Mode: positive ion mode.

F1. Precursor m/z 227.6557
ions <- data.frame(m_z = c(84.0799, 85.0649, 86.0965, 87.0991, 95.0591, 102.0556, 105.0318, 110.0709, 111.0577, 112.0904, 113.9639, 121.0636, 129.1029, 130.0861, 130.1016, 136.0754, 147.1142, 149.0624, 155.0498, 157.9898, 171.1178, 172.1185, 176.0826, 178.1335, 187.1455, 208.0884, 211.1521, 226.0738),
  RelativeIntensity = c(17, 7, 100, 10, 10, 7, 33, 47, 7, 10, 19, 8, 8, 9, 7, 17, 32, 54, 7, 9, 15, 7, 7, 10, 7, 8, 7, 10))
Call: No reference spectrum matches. No formula scored well. It comes off at 2.5 min.

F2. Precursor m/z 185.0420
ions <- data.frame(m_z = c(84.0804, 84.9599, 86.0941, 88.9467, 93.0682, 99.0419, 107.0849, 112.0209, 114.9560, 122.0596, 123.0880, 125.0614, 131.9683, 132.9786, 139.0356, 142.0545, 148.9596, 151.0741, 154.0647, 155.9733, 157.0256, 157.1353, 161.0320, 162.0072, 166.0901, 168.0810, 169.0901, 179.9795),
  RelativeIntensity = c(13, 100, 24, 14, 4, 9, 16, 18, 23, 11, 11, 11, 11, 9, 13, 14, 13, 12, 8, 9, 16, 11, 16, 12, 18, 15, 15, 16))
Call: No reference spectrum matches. No formula scored well. Losses from the precursor: CH2O2 to 139.0356. It comes off at 2.0 min.

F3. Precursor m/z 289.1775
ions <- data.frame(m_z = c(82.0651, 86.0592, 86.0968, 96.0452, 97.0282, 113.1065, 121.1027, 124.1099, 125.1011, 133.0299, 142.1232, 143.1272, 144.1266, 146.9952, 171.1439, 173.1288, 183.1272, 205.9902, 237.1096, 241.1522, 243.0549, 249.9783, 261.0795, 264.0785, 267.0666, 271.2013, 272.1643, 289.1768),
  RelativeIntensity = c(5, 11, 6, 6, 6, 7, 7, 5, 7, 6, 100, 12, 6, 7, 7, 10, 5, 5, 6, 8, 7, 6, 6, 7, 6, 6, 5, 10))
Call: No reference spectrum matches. No formula scored well. Low-mass fragments fit 173.1288 C8H17N2O2+, 142.1232 C8H16NO+, 97.0282 C5H5O2+, 86.0968 C5H12N+. It comes off at 1.6 min.

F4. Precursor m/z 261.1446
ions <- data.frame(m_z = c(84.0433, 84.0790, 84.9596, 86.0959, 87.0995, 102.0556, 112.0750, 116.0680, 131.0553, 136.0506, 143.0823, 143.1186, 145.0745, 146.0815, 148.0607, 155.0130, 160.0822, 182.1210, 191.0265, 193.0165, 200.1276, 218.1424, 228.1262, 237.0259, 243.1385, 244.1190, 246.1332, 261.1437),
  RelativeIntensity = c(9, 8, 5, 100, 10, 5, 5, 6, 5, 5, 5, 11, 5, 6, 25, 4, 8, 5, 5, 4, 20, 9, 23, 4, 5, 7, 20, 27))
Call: Likely formula C11H20N2O5 ([M+H]+, ion C11H21N2O5+). (p = 0.80). It comes off at 0.7 min.
Annotated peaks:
  86.0959: C5H12N+
  102.0556: C4H8NO2+
  112.0750: C6H10NO+
  143.0823: C6H11N2O2+
  143.1186: C7H15N2O+
  146.0815: C6H12NO3+
  148.0607: C5H10NO4+
  200.1276: C10H18NO3+ loss of CH3NO2
  261.1437: C11H21N2O5+ precursor

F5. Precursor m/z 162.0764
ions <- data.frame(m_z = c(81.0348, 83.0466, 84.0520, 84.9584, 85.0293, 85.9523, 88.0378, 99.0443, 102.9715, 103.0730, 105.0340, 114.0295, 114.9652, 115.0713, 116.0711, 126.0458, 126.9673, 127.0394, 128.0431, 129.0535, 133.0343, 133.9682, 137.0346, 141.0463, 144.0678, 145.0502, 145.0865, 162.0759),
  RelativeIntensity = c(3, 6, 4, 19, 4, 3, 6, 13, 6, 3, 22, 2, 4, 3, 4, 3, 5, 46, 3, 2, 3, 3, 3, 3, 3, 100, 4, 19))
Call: Composition C6H12NO4+; not identified further. This scan alone may not settle the call. (p = 0.95). It comes off at 0.9 min.
Annotated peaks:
  85.0293: C4H5O2+ loss of C2H7NO2
  99.0443: C5H7O2+ loss of CH5NO2
  127.0394: C6H7O3+ loss of H2O + NH3
  145.0502: C6H9O4+ loss of NH3
  162.0759: C6H12NO4+ precursor

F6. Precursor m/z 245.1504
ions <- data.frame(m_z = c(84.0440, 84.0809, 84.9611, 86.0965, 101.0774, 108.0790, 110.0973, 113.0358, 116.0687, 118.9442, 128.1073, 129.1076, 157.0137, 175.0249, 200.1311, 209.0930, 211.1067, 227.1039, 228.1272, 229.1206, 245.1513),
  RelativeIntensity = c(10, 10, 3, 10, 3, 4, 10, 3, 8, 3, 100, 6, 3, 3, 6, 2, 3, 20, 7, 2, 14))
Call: Likely formula C11H20N2O4 ([M+H]+, ion C11H21N2O4+). (p = 0.86). It comes off at 0.6 min.
Chance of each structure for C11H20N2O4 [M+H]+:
  CC(=O)NCCCCCNC(=O)CCC(=O)O (in silico), p=8%
  CC(=O)NCCCCCCC(=O)NCC(=O)O (in silico), p=3%
  not listed, p=89%
Annotated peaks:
  84.0440: C4H6NO+
  84.0809: C5H10N+
  86.0965: C5H12N+
  110.0973: C7H12N+
  128.1073: C7H14NO+
  245.1513: C11H21N2O4+ precursor

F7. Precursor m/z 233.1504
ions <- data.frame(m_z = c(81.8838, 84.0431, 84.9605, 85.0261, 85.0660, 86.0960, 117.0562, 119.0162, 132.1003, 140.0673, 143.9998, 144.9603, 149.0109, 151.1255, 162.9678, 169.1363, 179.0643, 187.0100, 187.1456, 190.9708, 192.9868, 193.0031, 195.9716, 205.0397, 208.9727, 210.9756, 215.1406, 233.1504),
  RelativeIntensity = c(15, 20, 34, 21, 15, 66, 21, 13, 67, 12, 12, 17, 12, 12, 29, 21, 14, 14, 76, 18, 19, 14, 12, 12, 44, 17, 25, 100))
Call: Composition C10H21N2O4+; not identified further. It comes off at 1.7 min.

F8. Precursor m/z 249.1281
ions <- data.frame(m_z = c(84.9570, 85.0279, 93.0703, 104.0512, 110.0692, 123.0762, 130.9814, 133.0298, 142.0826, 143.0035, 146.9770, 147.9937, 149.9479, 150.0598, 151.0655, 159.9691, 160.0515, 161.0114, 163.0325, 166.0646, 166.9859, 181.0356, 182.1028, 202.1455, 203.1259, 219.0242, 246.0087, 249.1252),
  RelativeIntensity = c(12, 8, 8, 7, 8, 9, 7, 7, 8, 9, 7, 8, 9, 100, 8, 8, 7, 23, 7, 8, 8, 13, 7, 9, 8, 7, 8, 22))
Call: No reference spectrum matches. No formula scored well. Low-mass fragments fit 85.0279 C4H5O2+. It comes off at 1.7 min.

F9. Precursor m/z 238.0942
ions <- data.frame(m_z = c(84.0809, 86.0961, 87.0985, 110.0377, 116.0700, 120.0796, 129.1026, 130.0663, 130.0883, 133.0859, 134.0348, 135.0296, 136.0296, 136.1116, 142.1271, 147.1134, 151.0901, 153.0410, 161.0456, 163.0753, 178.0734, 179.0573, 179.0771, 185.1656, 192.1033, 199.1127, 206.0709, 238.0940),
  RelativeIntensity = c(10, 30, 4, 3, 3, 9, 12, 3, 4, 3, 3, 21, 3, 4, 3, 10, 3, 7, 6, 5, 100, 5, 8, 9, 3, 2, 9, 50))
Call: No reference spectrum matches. Ranked ion formulas (unconfirmed): C9H12N5O3+ (score 0.66, explains 52%). If right, neutral C9H11N5O3, [M+H]+. Assuming C9H12N5O3+: fragments: 161.0456 C7H5N4O+, 153.0410 C5H5N4O2+, 135.0296 C5H3N4O+, 84.0809 C5H10N+. Losses from the precursor: C2H4O2 to 178.0734. It comes off at 2.6 min.

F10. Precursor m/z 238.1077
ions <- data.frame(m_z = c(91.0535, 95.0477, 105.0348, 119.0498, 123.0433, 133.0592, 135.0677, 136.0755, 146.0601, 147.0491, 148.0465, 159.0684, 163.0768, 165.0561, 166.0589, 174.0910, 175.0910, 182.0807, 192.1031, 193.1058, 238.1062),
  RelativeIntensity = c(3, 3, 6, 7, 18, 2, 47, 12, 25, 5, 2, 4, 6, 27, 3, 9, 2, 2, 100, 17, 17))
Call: Composition C12H16NO4+; not identified further. This scan alone may not settle the call. It comes off at 0.7 min.

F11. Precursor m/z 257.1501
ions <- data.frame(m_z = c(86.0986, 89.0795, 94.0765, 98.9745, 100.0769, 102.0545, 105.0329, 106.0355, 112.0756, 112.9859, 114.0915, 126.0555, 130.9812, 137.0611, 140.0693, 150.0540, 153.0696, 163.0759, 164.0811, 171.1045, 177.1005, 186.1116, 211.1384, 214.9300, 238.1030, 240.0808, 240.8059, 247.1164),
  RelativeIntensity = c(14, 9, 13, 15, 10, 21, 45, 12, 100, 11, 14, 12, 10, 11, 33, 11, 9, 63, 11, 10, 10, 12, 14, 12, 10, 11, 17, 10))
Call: Tentative composition C12H21N2O4+. (p = 0.57). It comes off at 0.8 min.
Annotated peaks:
  102.0545: C4H8NO2+
  105.0329: C7H5O+
  112.0756: C6H10NO+
  112.9859: C4HO4+
  114.0915: C6H12NO+
  126.0555: C6H8NO2+
  163.0759: C10H11O2+ loss of C2H10N2O2
  186.1116: C9H16NO3+ loss of C3H5NO

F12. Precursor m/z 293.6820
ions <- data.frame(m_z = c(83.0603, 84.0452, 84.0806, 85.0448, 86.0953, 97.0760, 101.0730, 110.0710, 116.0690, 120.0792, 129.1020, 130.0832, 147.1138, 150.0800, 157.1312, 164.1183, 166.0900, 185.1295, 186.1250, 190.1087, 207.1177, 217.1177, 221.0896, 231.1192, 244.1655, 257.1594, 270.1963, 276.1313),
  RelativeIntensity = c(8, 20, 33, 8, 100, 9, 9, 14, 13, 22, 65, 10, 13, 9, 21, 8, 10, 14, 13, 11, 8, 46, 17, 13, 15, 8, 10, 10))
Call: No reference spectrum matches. No formula scored well. Low-mass fragments fit 84.0806 C5H10N+, 83.0603 C4H7N2+. It comes off at 2.5 min.

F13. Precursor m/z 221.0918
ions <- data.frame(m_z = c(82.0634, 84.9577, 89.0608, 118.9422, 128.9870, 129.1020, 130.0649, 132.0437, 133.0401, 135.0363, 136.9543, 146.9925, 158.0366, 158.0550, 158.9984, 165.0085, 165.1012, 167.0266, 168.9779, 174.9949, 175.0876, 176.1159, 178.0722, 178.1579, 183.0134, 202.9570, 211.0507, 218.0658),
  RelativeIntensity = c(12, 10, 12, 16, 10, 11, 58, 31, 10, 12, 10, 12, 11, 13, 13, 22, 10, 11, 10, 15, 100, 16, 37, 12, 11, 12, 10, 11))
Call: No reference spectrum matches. No formula scored well. Low-mass fragments fit 130.0649 C9H8N+. It comes off at 1.5 min.

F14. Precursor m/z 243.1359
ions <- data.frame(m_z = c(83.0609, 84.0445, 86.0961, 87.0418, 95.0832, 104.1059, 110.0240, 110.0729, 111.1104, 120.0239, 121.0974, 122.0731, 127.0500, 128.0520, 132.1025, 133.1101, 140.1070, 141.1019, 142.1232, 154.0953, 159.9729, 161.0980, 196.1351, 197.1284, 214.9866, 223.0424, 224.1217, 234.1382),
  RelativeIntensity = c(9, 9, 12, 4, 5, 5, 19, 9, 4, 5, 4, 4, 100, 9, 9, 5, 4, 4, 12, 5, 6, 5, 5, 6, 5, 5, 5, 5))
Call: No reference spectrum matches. No formula scored well. Low-mass fragments fit 110.0240 C5H4NO2+, 86.0961 C5H12N+, 84.0445 C4H6NO+, 83.0609 C4H7N2+. It comes off at 1.5 min.

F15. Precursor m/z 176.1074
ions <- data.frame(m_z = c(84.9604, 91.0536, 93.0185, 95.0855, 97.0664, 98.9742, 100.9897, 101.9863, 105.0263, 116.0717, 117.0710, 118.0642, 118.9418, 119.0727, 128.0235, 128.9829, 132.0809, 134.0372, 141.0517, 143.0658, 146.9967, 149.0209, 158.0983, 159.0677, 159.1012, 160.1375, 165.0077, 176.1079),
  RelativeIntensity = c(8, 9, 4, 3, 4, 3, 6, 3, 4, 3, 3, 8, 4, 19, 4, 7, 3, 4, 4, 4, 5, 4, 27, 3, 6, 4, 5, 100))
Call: Likely formula C11H13NO ([M+H]+, ion C11H14NO+). It comes off at 2.0 min.

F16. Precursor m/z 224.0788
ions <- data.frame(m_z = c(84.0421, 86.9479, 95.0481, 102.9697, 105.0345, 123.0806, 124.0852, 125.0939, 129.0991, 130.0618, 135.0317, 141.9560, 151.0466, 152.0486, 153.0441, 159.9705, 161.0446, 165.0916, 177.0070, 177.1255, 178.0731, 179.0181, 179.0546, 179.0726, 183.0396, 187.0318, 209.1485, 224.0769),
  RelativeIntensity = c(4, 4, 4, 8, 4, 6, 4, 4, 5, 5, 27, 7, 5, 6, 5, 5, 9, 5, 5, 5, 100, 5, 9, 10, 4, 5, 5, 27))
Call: Likely formula C8H9N5O3 ([M+H]+, ion C8H10N5O3+). (p = 0.76). It comes off at 1.5 min.
Chance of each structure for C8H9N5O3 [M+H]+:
  2-[(6-oxo-1,7-dihydropurin-2-yl)amino]propanoic acid, CC(Nc1nc2nc[nH]c2c(=O)[nH]1)C(=O)O, p=21%
  N2-Carboxyethyl-guanine, O=C(O)CCNc1nc2nc[nH]c2c(=O)[nH]1, p=8%
  not listed, p=71%
Annotated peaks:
  130.0618: C4H8N3O2+ loss of C4H2N2O
  178.0731: C7H8N5O+ loss of CH2O2
  224.0769: C8H10N5O3+ precursor

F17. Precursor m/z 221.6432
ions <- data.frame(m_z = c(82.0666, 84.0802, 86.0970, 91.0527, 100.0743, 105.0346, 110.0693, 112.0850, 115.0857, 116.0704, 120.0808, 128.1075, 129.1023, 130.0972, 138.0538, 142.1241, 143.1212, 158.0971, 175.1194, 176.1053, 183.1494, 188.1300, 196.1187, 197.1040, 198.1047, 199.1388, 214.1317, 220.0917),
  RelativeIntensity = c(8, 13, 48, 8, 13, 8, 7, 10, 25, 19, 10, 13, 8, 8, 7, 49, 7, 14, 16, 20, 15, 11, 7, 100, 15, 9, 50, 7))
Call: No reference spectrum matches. No formula scored well. It comes off at 2.5 min.

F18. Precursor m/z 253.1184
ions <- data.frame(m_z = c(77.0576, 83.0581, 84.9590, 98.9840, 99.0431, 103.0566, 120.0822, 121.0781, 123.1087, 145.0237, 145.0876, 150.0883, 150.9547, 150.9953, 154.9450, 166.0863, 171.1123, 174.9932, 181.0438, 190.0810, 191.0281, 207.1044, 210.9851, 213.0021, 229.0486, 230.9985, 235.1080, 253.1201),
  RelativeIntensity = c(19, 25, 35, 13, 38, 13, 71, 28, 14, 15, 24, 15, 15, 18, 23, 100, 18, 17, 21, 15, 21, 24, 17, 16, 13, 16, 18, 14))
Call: Tentative composition C12H17N2O4+. Some main peaks are unassigned, so the spectrum may be mixed. It comes off at 2.3 min.

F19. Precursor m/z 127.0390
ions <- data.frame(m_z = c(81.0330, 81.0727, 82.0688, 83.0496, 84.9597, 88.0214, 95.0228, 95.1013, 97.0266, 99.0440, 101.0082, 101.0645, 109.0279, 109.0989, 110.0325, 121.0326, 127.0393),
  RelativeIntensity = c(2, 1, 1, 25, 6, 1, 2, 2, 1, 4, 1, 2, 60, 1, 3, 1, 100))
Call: Composition C6H7O3+; not identified further. This scan alone may not settle the call. (p = 0.98). It comes off at 0.6 min.
Annotated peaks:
  83.0496: C5H7O+ loss of CO2
  99.0440: C5H7O2+ loss of CO
  109.0279: C6H5O2+ loss of H2O
  127.0393: C6H7O3+ precursor

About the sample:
Source: Homo sapiens
MS platform: maXis
This injection: material: stool; recent antibiotic use: <1 month; extract: ethanol extraction; clinical group: rotavirus vaccine non-responder
Data set: CMI - UVA Fecal Metabolomics 10.11.2018
Tags: CMI, GNPS, Fecal, Metabolomics
